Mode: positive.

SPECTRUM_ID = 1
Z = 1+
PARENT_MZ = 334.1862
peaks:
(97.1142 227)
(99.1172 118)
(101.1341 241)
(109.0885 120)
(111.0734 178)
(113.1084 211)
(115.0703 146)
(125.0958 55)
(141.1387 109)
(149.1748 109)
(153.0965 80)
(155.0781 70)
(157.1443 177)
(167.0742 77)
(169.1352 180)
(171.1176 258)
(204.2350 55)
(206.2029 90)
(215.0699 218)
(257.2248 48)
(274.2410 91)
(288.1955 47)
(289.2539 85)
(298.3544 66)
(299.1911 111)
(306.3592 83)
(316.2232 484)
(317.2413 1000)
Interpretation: Ion formula C15H28NO7+; adduct and structure open. This scan alone may not settle the call. Elutes at 409 s.

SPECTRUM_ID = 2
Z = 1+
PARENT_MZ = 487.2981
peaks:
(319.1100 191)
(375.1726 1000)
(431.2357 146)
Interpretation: [M+H]+ of C29H43O4P; best candidate, uncertain: CC(C)(C)c1cc2c(c(C(C)(C)C)c1)OP(=O)(O)Oc1c(cc(C(C)(C)C)cc1C(C)(C)C)C2. Class: Organic phosphoric acids and derivatives. Elutes at 362 s.
Annotated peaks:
- 319.1100 C17H20O4P+ (C12H24 lost)
- 375.1726 C21H28O4P+ (C8H16 lost)
- 431.2357 C25H36O4P+ (C4H8 lost)
Candidates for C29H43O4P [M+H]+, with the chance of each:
- CC(C)(C)c1cc2c(c(C(C)(C)C)c1)OP(=O)(O)Oc1c(cc(C(C)(C)C)cc1C(C)(C)C)C2, p=54%
- CC(C)(C)c1ccc2c(C(C)(C)C)c1Cc1c(C(C)(C)C)ccc(c1C(C)(C)C)OP(=O)(O)O2, p=4%
- COP1(=O)Oc2c(cc(C(C)(C)C)cc2C(C)(C)C)-c2cc(C(C)(C)C)cc(C(C)(C)C)c2O1, p=4%
- CC(C)(C)c1cc2c(c(C(C)(C)C)c1)Cc1c(cc(C(C)(C)C)cc1C(C)(C)C)OP(=O)(O)O2, p=4%
- other, p=34%

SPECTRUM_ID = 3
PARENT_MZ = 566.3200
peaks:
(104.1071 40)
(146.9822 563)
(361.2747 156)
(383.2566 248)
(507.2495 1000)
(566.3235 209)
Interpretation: Likely the lipid LPC 20:4 (C28H50NO7P, [M+Na]+). Elutes at 398 s.
Annotated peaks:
- 146.9822 C2H5NaO4P+
- 361.2747 C23H37O3+
- 507.2495 C25H41NaO7P+ (C3H9N lost)
- 566.3235 C28H50NNaO7P+ precursor

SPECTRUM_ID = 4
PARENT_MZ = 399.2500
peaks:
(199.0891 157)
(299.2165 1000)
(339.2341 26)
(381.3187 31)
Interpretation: Ion formula C18H40O7P+; adduct and structure open. This scan alone may not settle the call. Elutes at 381 s.

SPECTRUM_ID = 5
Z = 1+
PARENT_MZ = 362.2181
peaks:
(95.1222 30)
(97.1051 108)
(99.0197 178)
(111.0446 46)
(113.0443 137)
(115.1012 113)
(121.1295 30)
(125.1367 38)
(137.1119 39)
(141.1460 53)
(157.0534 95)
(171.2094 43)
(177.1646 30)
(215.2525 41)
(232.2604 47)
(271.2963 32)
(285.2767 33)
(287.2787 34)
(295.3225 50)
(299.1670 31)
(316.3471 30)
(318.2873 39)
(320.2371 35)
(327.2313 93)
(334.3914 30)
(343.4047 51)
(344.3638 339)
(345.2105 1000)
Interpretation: Ion formula C17H32NO7+; adduct and structure open. This scan alone may not settle the call. Elutes at 378 s.

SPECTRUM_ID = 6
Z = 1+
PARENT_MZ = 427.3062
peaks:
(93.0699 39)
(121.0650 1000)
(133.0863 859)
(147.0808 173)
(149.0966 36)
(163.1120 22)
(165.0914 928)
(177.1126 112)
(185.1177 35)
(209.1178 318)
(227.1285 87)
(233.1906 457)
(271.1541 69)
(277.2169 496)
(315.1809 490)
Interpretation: [M+H]+ of C24H42O6; best candidate, uncertain: CC(C)(C)CC(C)(C)c1ccc(OCCOCCOCCOCCOCCO)cc1. Class: Benzene and substituted derivatives. Elutes at 374 s.
Annotated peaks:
- 121.0650 C8H9O+
- 147.0808 C10H11O+
- 165.0914 C10H13O2+
- 209.1178 C12H17O3+
- 227.1285 C12H19O4+
- 233.1906 C16H25O+ (C8H18O5 lost)
- 271.1541 C14H23O5+ (C10H20O lost)
- 277.2169 C18H29O2+ (C6H14O4 lost)
- 315.1809 C16H27O6+ (C8H16 lost)
Candidates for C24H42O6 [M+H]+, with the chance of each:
- CC(C)(C)CC(C)(C)c1ccc(OCCOCCOCCOCCOCCO)cc1, p=69%
- CCCCCC(C)(C)c1ccc(OCCOCCOCCOCCOCCO)cc1, p=4%
- other, p=27%

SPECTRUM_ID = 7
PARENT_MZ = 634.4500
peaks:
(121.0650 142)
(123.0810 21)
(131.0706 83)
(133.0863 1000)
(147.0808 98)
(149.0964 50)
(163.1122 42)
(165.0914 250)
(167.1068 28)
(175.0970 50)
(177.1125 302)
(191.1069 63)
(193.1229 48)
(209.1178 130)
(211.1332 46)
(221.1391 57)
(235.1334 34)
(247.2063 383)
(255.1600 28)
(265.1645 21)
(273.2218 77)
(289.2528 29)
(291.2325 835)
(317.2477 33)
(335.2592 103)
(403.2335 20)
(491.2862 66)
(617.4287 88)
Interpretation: [M+NH4]+ of C33H60O10; best candidate, uncertain: Nonoxynol-9, CCCCCCCCCc1ccc(OCCOCCOCCOCCOCCOCCOCCOCCOCCO)cc1. Class: Phenol ethers. Elutes at 394 s.
Annotated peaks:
- 121.0650 C8H9O+
- 131.0706 C6H11O3+
- 133.0863 C6H13O3+
- 147.0808 C10H11O+
- 149.0964 C10H13O+
- 163.1122 C11H15O+
- 165.0914 C10H13O2+
- 175.0970 C8H15O4+
- 177.1125 C8H17O4+
- 191.1069 C12H15O2+
- 193.1229 C12H17O2+
- 209.1178 C12H17O3+
- 211.1332 C12H19O3+
- 221.1391 C10H21O5+
- 247.2063 C17H27O+
- 273.2218 C19H29O+
- 291.2325 C19H31O2+
- 335.2592 C21H35O3+
- 491.2862 C24H43O10+ (C9H21N lost)
- 617.4287 C33H61O10+ (NH3 lost)
Candidates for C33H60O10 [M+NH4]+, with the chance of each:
- Nonoxynol-9, CCCCCCCCCc1ccc(OCCOCCOCCOCCOCCOCCOCCOCCOCCO)cc1, p=52%
- CCC(C)CCC(CC)c1ccc(OCCOCCOCCOCCOCCOCCOCCOCCOCCO)cc1, p=7%
- CCC(C)CC(C)(CC)c1ccc(OCCOCCOCCOCCOCCOCCOCCOCCOCCO)cc1, p=6%
- CCCCCCC(C)(C)c1ccc(OCCOCCOCCOCCOCCOCCOCCOCCOCCO)cc1, p=5%
- other, p=30%

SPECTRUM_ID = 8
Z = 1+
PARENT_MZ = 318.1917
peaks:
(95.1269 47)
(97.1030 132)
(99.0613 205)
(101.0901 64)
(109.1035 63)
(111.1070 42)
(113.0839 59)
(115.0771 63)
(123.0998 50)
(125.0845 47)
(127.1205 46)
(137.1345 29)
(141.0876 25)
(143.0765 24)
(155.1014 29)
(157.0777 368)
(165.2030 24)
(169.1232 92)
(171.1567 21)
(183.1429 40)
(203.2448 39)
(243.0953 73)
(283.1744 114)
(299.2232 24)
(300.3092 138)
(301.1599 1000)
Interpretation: Ion formula C15H28NO6+; adduct and structure open. This scan alone may not settle the call. Much of the strong signal is not assigned to this ion. Elutes at 384 s.

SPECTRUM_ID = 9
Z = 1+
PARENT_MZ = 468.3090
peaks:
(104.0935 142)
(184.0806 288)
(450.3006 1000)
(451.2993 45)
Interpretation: Ion formula C22H47NO7P+; adduct and structure open. Class: Glycerophospholipids. This scan alone may not settle the call. Elutes at 383 s.
Annotated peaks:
- 450.3006 C22H45NO6P+ (H2O lost)

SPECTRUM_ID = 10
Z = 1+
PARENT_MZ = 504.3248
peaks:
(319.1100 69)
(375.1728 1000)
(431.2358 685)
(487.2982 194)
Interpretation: Ion formula probably C29H47NO4P+. Elutes at 363 s.
Annotated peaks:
- 319.1100 C17H20O4P+ (C12H27N lost)
- 375.1728 C21H28O4P+ (C8H19N lost)
- 431.2358 C25H36O4P+ (C4H11N lost)
- 487.2982 C29H44O4P+ (NH3 lost)
Candidates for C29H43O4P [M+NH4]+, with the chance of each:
- CC(C)(C)c1cc2c(c(C(C)(C)C)c1)OP(=O)(O)Oc1c(cc(C(C)(C)C)cc1C(C)(C)C)C2, p=47%
- other, p=53%

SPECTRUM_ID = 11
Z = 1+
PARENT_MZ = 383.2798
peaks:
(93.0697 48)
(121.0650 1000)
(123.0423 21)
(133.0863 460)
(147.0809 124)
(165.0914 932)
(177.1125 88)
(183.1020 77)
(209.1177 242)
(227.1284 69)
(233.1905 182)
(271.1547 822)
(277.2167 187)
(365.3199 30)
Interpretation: [M+H]+ of C22H38O5, probably Triton X-45(n=4), CC(C)(C)CC(C)(C)c1ccc(OCCOCCOCCOCCO)cc1. Class: Benzene and substituted derivatives. Elutes at 380 s.
Annotated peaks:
- 93.0697 C7H9+
- 121.0650 C8H9O+
- 147.0809 C10H11O+
- 165.0914 C10H13O2+
- 183.1020 C10H15O3+
- 209.1177 C12H17O3+ (C10H22O2 lost)
- 227.1284 C12H19O4+ (C10H20O lost)
- 233.1905 C16H25O+ (*CCOc1ccc(C(C)(C)CC(C)(C)C)cc1)
- 271.1547 C14H23O5+ (*c1ccc(OCCOCCOCCOCCO)cc1)
- 277.2167 C18H29O2+ (*CCOCCOc1ccc(C(C)(C)CC(C)(C)C)cc1)
Candidates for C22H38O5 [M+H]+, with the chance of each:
- Triton X-45(n=4), CC(C)(C)CC(C)(C)c1ccc(OCCOCCOCCOCCO)cc1, p=75%
- other, p=25%

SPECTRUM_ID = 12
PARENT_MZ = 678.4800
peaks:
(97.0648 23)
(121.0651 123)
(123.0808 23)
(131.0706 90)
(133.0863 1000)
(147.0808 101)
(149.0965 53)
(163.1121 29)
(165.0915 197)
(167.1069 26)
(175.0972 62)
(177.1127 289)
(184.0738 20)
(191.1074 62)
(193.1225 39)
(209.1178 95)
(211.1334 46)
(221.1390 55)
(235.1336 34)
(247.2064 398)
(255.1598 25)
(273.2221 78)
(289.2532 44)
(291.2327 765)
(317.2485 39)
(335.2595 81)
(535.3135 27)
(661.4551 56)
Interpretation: [M+NH4]+ of C35H64O11; a weak lead is CCCCCCCCCc1ccc(OCCOCCOCCOCCOCCOCCOCCOCCOCCOCCO)cc1 or something close to it. Class: Phenol ethers. Elutes at 390 s.
Annotated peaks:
- 121.0651 C8H9O+
- 131.0706 C6H11O3+
- 133.0863 C6H13O3+
- 147.0808 C10H11O+
- 149.0965 C10H13O+
- 165.0915 C10H13O2+
- 175.0972 C8H15O4+
- 177.1127 C8H17O4+
- 191.1074 C12H15O2+
- 209.1178 C12H17O3+
- 211.1334 C12H19O3+
- 221.1390 C10H21O5+
- 247.2064 C17H27O+
- 273.2221 C19H29O+
- 289.2532 C20H33O+
- 291.2327 C19H31O2+
- 335.2595 C21H35O3+
- 661.4551 C35H65O11+ (NH3 lost)
Candidates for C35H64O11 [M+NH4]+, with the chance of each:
- CCCCCCCCCc1ccc(OCCOCCOCCOCCOCCOCCOCCOCCOCCOCCO)cc1, p=34%
- CC(C)CC(C)CC(C)c1ccc(OCCOCCOCCOCCOCCOCCOCCOCCOCCOCCO)cc1, p=6%
- CCC(C)CCC(CC)c1ccc(OCCOCCOCCOCCOCCOCCOCCOCCOCCOCCO)cc1, p=6%
- CCCCCCC(C)(C)c1ccc(OCCOCCOCCOCCOCCOCCOCCOCCOCCOCCO)cc1, p=4%
- CC(C)CCCCCCc1ccc(OCCOCCOCCOCCOCCOCCOCCOCCOCCOCCO)cc1, p=3%
- other, p=47%

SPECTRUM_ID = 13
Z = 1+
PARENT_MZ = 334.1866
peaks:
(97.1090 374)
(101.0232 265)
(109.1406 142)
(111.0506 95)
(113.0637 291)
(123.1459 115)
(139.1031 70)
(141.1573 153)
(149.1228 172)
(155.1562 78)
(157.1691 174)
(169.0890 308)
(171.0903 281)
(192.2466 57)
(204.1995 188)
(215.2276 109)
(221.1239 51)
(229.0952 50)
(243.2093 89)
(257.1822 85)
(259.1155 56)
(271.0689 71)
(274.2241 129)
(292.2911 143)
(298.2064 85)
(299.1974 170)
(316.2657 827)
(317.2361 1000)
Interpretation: Ion formula probably C15H28NO7+. This scan alone may not settle the call. Elutes at 377 s.

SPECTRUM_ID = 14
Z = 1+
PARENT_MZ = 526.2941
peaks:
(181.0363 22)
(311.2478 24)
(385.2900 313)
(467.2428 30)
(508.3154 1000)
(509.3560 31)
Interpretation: Ion formula probably C30H36N7O2+. This scan alone may not settle the call. Elutes at 406 s.

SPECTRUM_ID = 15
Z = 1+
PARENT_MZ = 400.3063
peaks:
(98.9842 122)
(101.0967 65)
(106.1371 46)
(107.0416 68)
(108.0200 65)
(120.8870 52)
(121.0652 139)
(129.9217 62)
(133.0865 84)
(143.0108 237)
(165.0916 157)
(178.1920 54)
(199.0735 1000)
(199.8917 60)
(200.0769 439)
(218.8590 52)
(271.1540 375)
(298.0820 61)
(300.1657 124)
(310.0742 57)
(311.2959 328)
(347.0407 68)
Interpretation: Ion formula C22H42NO5+; adduct and structure open. Elutes at 376 s.

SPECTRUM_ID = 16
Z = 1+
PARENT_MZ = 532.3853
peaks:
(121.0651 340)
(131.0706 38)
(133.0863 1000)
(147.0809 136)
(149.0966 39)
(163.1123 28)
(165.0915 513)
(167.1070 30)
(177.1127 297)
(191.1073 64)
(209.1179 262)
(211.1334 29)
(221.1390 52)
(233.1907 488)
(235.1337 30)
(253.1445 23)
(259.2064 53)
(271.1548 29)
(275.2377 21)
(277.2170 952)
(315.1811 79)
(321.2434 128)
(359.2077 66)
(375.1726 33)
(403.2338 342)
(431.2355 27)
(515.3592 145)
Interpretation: [M+NH4]+ of C28H50O8, probably CC(C)(C)CC(C)(C)c1ccc(OCCOCCOCCOCCOCCOCCOCCO)cc1. Class: Benzene and substituted derivatives. Elutes at 356 s.
Annotated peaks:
- 121.0651 C8H9O+
- 147.0809 C10H11O+
- 165.0915 C10H13O2+
- 191.1073 C12H15O2+
- 209.1179 C12H17O3+
- 233.1907 C16H25O+ (*CCOc1ccc(C(C)(C)CC(C)(C)C)cc1)
- 259.2064 C18H27O+
- 277.2170 C18H29O2+ (*CCOCCOc1ccc(C(C)(C)CC(C)(C)C)cc1)
- 315.1811 C16H27O6+
- 359.2077 C18H31O7+ (C10H23NO lost)
- 403.2338 C20H35O8+ (*c1ccc(OCCOCCOCCOCCOCCOCCOCCO)cc1)
- 515.3592 C28H51O8+ (NH3 lost)
Candidates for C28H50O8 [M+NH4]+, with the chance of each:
- CC(C)(C)CC(C)(C)c1ccc(OCCOCCOCCOCCOCCOCCOCCO)cc1, p=73%
- other, p=27%

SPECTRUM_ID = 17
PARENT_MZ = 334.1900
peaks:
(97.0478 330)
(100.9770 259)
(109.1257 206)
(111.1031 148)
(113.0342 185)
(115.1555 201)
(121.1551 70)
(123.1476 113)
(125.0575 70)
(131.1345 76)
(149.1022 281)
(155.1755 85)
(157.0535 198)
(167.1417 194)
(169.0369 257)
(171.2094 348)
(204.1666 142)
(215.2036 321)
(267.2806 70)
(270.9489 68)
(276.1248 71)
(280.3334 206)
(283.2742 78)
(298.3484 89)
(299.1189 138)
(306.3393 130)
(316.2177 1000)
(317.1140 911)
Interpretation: Low-mass fragments fit 113.0342 C4H5N2O2+. No formula scored well. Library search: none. Elutes at 398 s.

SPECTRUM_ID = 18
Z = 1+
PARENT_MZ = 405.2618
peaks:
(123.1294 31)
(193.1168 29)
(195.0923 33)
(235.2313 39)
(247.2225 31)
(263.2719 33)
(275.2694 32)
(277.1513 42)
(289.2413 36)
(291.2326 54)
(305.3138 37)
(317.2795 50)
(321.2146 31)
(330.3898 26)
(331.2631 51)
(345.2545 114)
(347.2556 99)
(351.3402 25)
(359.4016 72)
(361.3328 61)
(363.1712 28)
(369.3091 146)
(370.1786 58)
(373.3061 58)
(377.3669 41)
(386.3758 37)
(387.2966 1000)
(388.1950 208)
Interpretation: Ion formula probably C22H38NaO5+. This ion alone may not settle the call. Elutes at 387 s.

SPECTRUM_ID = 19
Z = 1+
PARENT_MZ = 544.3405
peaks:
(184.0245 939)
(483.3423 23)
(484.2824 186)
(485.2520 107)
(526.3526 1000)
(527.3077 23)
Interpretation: Ion formula C28H51NO7P+; adduct and structure open. This scan alone may not settle the call. Elutes at 400 s.

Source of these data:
Acquired on: LTQ Velos ETD
Run type: pooled QC
Method: LC-MS/MS lipidomics positive mode
Title: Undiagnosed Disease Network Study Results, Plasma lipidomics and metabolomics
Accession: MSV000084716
